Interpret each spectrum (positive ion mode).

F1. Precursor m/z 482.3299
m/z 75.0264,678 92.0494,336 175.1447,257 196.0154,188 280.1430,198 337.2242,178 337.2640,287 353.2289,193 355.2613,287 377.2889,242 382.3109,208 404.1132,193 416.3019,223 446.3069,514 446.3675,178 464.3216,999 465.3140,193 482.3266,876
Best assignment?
Precursor loses 2 H2O to 446.3069. Low-mass fragments fit 92.0494 C6H6N+. tR 328 s.

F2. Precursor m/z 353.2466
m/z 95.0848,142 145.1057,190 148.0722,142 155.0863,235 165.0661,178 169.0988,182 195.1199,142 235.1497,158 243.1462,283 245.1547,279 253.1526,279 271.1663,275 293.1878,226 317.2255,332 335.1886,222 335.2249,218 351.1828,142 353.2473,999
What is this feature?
Best ion formula, uncertain: C24H33O2+. Some main peaks are unassigned, so the spectrum may be mixed. tR 308 s.

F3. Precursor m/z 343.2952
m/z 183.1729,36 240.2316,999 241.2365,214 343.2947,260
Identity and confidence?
Best ion formula, uncertain: C19H39N2O3+. This scan alone may not settle the call. tR 333 s.

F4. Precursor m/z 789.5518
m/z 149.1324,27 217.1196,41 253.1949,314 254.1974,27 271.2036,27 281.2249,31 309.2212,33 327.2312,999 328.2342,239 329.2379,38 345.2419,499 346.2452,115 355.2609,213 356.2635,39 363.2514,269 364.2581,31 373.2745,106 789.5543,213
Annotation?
Best ion formula, uncertain: C46H77O10+. This scan alone may not settle the call. tR 298 s.
Possible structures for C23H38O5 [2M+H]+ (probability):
Norcholic acid, CC(CC(=O)O)C1CCC2C3C(O)CC4CC(O)CCC4(C)C3CC(O)C12C 0.17
Noravicholic acid, CC(CC(=O)O)C1C(O)CC2C3C(O)CC4CC(O)CCC4(C)C3CCC21C 0.04
something else 0.79

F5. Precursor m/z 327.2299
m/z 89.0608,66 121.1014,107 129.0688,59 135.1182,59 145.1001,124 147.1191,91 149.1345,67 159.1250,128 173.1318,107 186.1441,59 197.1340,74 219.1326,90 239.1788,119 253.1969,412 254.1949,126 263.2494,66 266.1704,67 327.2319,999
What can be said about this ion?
The ion is C22H31O2+. This scan alone may not settle the call. tR 297 s.

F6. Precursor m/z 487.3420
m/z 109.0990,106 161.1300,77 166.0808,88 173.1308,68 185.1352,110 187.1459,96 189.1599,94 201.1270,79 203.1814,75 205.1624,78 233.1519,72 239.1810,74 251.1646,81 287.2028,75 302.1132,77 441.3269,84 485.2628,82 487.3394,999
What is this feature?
Best ion formula, uncertain: C30H47O5+. This scan alone may not settle the call. tR 318 s.

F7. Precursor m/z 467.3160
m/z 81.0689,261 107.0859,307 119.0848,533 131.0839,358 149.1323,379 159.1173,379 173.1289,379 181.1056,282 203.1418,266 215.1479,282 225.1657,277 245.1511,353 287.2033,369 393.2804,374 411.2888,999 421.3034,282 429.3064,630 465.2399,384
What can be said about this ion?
Low-mass fragments fit 149.1323 C11H17+, 119.0848 C9H11+. tR 302 s.

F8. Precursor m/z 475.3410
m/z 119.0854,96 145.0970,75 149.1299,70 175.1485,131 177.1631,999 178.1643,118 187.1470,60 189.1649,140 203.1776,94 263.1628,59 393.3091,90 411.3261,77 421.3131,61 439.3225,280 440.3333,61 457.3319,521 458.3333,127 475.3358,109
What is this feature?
The ion is C29H47O5+. This scan alone may not settle the call. tR 310 s.

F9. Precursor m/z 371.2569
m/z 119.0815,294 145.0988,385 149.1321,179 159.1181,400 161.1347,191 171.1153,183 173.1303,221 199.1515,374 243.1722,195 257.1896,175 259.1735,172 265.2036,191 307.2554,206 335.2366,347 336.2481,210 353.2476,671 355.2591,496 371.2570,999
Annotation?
The ion is C24H35O3+. Some main peaks are unassigned, so the spectrum may be mixed. tR 310 s.

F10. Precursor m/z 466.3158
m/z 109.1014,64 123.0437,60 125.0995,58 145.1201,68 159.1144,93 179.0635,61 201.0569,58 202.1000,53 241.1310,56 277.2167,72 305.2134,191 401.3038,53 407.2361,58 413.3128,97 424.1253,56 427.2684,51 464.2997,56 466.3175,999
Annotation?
Low-mass fragments fit 123.0437 C7H7O2+. tR 323 s.

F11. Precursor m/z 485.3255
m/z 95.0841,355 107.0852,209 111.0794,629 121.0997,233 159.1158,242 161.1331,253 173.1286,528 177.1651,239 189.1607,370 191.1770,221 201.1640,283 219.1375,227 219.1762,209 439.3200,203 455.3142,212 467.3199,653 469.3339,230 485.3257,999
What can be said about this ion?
Best ion formula, uncertain: C30H45O5+. This scan alone may not settle the call. tR 302 s.

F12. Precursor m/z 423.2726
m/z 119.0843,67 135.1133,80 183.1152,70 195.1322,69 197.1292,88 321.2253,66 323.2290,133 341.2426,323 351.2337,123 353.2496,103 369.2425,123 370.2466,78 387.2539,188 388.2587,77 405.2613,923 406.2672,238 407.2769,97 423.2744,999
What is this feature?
C24H39O6+; most likely C24H38O6 as [M+H]+. No structure assigned. tR 325 s.

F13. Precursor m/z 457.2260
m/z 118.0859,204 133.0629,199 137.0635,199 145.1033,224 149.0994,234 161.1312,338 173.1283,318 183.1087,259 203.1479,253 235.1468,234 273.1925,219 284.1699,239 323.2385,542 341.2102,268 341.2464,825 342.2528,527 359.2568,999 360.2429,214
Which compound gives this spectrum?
Low-mass fragments fit 173.1283 C8H17N2O2+, 161.1312 C12H17+, 118.0859 C5H12NO2+. tR 316 s.

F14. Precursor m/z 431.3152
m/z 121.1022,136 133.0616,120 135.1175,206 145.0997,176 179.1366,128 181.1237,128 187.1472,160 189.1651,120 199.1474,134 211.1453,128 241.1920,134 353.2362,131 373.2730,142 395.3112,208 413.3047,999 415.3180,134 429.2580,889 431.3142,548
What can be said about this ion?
Best ion formula, uncertain: C27H43O4+. tR 310 s.

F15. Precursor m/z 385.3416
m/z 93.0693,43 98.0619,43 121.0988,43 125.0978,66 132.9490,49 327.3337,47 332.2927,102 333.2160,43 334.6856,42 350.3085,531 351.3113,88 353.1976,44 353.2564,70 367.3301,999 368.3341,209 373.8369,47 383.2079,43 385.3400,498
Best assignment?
Best ion formula, uncertain: C22H45N2O3+. This scan alone may not settle the call. tR 331 s.

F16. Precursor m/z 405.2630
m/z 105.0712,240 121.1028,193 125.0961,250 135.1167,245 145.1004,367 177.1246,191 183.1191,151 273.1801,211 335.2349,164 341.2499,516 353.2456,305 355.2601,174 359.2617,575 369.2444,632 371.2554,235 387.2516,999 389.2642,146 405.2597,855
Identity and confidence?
The ion is C24H37O5+. tR 326 s.

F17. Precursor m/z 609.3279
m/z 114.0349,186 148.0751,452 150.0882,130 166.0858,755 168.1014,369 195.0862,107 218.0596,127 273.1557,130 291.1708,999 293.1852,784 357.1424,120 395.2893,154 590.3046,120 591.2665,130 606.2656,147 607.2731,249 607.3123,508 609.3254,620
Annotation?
C33H45N4O7+; most likely C33H44N4O7 as [M+H]+. No structure assigned. This scan alone may not settle the call. tR 296 s.

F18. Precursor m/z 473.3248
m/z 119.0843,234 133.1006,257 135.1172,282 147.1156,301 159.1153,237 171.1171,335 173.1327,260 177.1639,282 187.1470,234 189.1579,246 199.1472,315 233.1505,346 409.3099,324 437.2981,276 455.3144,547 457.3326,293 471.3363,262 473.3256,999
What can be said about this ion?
The ion is C29H45O5+. tR 328 s.

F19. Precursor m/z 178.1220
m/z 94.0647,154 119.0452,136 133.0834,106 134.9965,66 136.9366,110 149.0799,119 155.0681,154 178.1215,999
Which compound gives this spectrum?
Tentatively 4-(Diethylamino)benzaldehyde, CCN(CC)c1ccc(C=O)cc1 (C11H15NO, [M+H]+). tR 323 s.

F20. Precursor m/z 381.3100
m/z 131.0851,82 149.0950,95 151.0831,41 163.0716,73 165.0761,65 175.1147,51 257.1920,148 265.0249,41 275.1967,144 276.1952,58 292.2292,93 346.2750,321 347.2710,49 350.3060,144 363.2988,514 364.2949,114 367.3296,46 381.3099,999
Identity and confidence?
Best ion formula, uncertain: C22H41N2O3+. This scan alone may not settle the call. tR 330 s.

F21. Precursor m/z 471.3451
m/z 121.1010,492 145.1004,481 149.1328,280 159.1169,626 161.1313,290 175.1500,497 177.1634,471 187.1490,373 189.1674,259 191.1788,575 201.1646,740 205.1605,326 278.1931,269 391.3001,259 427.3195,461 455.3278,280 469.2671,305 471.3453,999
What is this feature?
The ion is C30H47O4+. tR 327 s.

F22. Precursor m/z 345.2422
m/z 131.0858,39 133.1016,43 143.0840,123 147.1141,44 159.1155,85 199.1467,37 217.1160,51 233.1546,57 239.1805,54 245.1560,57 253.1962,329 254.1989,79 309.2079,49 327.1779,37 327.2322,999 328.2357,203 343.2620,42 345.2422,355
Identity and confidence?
The ion is C22H33O3+. This scan alone may not settle the call. tR 297 s.

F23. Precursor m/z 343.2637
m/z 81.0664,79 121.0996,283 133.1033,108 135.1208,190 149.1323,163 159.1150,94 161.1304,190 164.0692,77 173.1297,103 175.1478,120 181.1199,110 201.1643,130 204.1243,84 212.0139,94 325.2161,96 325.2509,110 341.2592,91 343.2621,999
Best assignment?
Best ion formula, uncertain: C23H35O2+. This scan alone may not settle the call. tR 320 s.

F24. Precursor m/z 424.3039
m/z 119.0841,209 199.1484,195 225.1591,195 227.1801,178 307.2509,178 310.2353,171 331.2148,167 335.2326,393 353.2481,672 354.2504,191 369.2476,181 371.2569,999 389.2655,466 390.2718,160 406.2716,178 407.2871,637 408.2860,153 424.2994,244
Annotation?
The ion is C24H42NO5+. This scan alone may not settle the call. tR 309 s.

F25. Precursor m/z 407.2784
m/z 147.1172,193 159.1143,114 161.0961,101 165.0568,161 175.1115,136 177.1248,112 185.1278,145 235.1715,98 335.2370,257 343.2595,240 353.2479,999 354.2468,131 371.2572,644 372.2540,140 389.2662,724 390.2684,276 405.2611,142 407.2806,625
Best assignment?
Precursor loses H2O to 389.2662, 2 H2O to 371.2572. tR 329 s.

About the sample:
Organism or sample type: Mus musculus
Acquired on: maXis
Run details: health: autism spectrum disorder model
Study: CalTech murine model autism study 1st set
